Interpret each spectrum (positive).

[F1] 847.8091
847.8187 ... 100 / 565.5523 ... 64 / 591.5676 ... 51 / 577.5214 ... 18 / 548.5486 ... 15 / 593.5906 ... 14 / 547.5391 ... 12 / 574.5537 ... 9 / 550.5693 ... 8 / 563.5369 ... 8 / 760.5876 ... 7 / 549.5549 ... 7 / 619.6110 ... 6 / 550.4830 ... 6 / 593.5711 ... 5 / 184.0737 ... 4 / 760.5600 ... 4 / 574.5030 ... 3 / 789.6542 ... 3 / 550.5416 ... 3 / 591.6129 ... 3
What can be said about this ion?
The ion is C55H107O5+. This ion alone may not settle the call. Elutes at 11.2 min.

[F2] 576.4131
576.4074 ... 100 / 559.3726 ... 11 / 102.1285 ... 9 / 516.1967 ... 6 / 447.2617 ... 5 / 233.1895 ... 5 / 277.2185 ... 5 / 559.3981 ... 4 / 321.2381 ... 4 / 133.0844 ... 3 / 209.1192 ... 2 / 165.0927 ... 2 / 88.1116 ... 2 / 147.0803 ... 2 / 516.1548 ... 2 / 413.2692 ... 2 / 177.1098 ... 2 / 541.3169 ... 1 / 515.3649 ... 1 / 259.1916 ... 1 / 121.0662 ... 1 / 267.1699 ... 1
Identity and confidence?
Small ions: 102.1285 C6H16N+, 88.1116 C5H14N+. Elutes at 11.5 min.

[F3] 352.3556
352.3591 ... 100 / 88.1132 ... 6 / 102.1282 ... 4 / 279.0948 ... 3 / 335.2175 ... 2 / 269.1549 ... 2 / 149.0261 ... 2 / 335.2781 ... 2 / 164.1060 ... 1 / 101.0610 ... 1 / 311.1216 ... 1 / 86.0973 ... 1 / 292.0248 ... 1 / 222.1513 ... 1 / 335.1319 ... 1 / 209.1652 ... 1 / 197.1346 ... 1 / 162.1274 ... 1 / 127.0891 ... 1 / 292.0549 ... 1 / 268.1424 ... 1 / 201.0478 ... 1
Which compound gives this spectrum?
Small ions: 102.1282 C6H16N+, 101.0610 C5H9O2+, 88.1132 C5H14N+, 86.0973 C5H12N+. Elutes at 11.5 min.

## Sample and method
Run type: pooled QC
Project: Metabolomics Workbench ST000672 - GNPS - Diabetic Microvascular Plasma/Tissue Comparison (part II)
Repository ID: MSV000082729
